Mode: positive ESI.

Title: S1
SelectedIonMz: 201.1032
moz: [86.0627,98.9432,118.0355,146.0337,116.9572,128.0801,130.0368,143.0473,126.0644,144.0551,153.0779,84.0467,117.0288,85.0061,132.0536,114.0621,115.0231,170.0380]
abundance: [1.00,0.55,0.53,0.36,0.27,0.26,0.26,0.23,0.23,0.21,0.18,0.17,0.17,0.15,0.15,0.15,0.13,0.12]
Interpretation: Formula: undetermined. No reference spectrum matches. Retention time: 0.6 min.

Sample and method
Organism: Staphylococcus sp.
Acquired on: impact HD
Extract: SPE HLB, 100% MeOH elution
Medium: TSB
Setting: human skin isolate
Material: culture extract of skin isolate
Project: Human Skin Microbiome Isolates
Keywords: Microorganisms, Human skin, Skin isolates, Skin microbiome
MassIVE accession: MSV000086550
